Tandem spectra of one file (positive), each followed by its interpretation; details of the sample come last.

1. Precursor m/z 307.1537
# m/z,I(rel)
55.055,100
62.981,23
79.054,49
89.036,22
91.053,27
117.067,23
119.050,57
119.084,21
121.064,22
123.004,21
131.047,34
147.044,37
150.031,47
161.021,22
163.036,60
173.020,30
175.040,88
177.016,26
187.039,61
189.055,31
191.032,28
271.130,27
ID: Composition C17H23O5+; not identified further. RT 10.6 min.

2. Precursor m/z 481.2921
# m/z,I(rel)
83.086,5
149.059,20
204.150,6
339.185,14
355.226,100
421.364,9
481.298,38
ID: No confident match or formula. RT 10.2 min.

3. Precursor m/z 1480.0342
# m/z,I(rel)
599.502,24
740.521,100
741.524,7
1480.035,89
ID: Best ion formula, uncertain: C82H149N2O16P2+. This ion alone may not settle the call. Much of the strong signal is not assigned to this ion. RT 10.0 min.

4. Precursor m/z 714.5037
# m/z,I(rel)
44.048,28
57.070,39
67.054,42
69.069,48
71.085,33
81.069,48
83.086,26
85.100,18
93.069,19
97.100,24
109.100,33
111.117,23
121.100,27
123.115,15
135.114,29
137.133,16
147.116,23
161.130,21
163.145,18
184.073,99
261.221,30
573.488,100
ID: Best ion formula, uncertain: C37H74NNaO8P+. RT 10.0 min.
Peak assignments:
  261.221 C18H29O+
  147.116 C11H15+
  111.117 C8H15+
  109.100 C8H13+
  93.069 C7H9+
  83.086 C6H11+
  81.069 C6H9+
  71.085 C5H11+
  67.054 C5H7+
  57.070 C4H9+

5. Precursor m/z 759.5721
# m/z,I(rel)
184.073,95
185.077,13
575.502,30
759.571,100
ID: Tentatively the lipid PC 34:2 (C42H80NO8P, [M+H]+). The selected precursor is its M+1 isotope peak. RT 10.4 min.

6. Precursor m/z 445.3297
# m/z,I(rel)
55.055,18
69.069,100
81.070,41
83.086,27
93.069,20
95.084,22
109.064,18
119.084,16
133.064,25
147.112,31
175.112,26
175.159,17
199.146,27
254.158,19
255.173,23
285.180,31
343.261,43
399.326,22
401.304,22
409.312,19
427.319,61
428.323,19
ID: Best ion formula, uncertain: C28H45O4+. A better scan would help confirm this. RT 10.6 min.
Peak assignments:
  427.319 C28H43O3+ loss of H2O
  401.304 C26H41O3+ loss of C2H4O
  399.326 C27H43O2+ loss of CH2O2
  175.112 C12H15O+
  133.064 C9H9O+
  109.064 C7H9O+
  93.069 C7H9+
  83.086 C6H11+
  81.070 C6H9+
  69.069 C5H9+
  55.055 C4H7+

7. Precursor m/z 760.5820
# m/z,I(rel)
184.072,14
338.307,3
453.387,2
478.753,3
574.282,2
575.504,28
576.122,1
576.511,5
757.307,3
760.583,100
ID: Tentatively the lipid PC 34:1 (C42H82NO8P, [M+H]+). A better scan would help confirm this. RT 10.7 min.
Peak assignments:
  760.583 C42H83NO8P+ (precursor)
  576.511 C33H71NO4P+ loss of C9H12O4
  575.504 C37H67O4+ loss of C5H16NO4P
  184.072 C9H12O4+•

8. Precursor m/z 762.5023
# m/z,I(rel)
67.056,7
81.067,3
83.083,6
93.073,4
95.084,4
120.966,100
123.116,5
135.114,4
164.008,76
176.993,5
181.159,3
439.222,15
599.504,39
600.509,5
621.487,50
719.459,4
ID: Composition C41H74NNaO8P+; not identified further. Class: Glycerophospholipids. RT 10.0 min.
Peak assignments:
  599.504 C39H67O4+ loss of C2H7NNaO4P
  439.222 C21H37NaO6P+
  176.993 C3H7NaO5P+
  164.008 C2H8NNaO4P+

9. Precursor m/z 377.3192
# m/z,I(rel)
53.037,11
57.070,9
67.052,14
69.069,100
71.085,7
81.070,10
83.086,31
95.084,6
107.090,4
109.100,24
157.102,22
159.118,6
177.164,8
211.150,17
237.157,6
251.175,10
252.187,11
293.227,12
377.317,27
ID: Likely formula C28H44O2 ([M+H-2H2O]+, ion C28H41+). RT 10.8 min.
Candidates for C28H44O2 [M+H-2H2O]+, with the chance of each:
  5,6-Epoxyergosterol, CC(C)C(C)C=CC(C)C1CCC2C3=CC4OC45CC(O)CCC5(C)C3CCC21C 10%
  CC(C)C(C)C=CC(C)C1CCC2C3=CCC4(O)CC(O)CCC4(C)C3=CCC21C (in silico) 4%
  CC(C)C(C)C=CC(C)C1CCC2C3=CC(O)C4=CC(O)CCC4(C)C3CCC21C (in silico) 4%
  none of these 82%
Peak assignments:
  377.317 C28H41+ (precursor)
  293.227 C22H29+ loss of C6H12
  252.187 C19H24+•
  177.164 C13H21+
  157.102 C12H13+
  83.086 C6H11+
  81.070 C6H9+
  71.085 C5H11+
  69.069 C5H9+
  57.070 C4H9+

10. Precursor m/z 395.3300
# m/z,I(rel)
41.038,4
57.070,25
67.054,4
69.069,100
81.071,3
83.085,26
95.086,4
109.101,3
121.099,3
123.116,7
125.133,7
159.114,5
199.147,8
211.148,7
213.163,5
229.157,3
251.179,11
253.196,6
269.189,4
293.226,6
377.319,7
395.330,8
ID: Likely formula C28H42O ([M+H]+, ion C28H43O+). RT 10.2 min.
Candidates, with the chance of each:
  CC(C)C(C)C=CC(C)C1CC=C2C3=C(CCC21C)C1(C)CCC(O)CC1=CC3 as [M+H]+ 18%
  Cerevisterol, CC(C)C(C)C=CC(C)C1CCC2C3=CC(O)C4(O)CC(O)CCC4(C)C3CCC21C as [M+H-2H2O]+ 14%
  none of these 68%
Peak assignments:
  395.330 C28H43O+ (precursor)
  293.226 C22H29+ loss of C6H14O
  269.189 C19H25O+ loss of C9H18
  253.196 C19H25+ loss of C9H18O
  251.179 C19H23+ loss of C9H20O
  213.163 C16H21+ loss of C12H22O
  211.148 C16H19+ loss of C12H24O
  199.147 C15H19+ loss of C13H24O
  125.133 C9H17+
  123.116 C9H15+
  83.085 C6H11+
  69.069 C5H9+
  67.054 C5H7+
  57.070 C4H9+

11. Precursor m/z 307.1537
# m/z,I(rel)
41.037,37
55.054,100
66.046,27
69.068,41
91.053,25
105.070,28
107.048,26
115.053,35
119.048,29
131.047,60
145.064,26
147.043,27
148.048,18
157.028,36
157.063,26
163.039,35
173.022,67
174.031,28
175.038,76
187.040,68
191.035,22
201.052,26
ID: Composition C17H23O5+; not identified further. A better scan would help confirm this. RT 10.0 min.

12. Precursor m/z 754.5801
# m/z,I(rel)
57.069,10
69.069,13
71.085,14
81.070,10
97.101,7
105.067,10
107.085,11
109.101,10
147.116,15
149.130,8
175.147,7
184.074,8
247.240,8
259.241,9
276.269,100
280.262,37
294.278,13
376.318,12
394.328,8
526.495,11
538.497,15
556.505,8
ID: Likely formula C43H79NO9 ([M+H]+, ion C43H80NO9+). RT 10.1 min.
Peak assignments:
  276.269 C19H34N+
  175.147 C13H19+
  147.116 C11H15+
  109.101 C8H13+
  107.085 C8H11+
  97.101 C7H13+
  81.070 C6H9+
  71.085 C5H11+
  69.069 C5H9+

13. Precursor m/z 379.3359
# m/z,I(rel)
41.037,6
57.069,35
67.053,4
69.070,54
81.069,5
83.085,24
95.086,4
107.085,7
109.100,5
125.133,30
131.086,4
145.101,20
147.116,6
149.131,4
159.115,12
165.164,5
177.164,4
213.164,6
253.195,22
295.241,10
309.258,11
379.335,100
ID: Likely Ergosterol, CC(C)C(C)C=CC(C)C1CCC2C3=CC=C4CC(O)CCC4(C)C3CCC21C or a close isomer (C28H44O, [M+H-H2O]+). Class: Steroids and steroid derivatives. RT 10.2 min.
Candidates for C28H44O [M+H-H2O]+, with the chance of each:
  Ergosterol, CC(C)C(C)C=CC(C)C1CCC2C3=CC=C4CC(O)CCC4(C)C3CCC21C 35%
  none of these 65%
Peak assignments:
  379.335 C28H43+ (precursor)
  309.258 C23H33+ loss of C5H10
  295.241 C22H31+ loss of C6H12
  253.195 C19H25+ loss of C9H18
  213.164 C16H21+ loss of C12H22
  177.164 C13H21+
  165.164 C12H21+
  147.116 C11H15+
  145.101 C11H13+
  131.086 C10H11+
  125.133 C9H17+
  109.100 C8H13+
  107.085 C8H11+
  95.086 C7H11+
  83.085 C6H11+
  81.069 C6H9+
  69.070 C5H9+
  57.069 C4H9+

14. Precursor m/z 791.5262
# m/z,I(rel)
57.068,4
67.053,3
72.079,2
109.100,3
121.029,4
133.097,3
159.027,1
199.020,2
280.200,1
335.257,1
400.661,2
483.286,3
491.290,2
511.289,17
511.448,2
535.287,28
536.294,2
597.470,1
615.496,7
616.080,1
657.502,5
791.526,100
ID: Losses from the precursor: C6H8O6 to 615.496. Fragments with one fitting formula: 133.097 C5H13N2O2+. RT 10.5 min.

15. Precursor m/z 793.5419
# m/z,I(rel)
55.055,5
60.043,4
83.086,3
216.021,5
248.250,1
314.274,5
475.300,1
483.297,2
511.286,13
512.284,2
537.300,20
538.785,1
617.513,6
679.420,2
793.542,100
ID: Best ion formula, uncertain: C43H78NaO11+. A better scan would help confirm this. RT 10.7 min.
Peak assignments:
  793.542 C43H78NaO11+ (precursor)
  511.286 C25H44NaO9+
  83.086 C6H11+
  55.055 C4H7+

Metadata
Source: Penicillium atrosanguineum
Instrument: 6545 Q-TOF LC/MS
Study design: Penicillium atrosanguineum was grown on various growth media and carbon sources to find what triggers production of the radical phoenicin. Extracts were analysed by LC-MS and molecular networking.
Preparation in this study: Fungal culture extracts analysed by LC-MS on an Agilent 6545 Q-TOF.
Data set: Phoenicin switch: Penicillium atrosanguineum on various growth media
Tags: Penicillium, atrosanguineum, carbon-sources
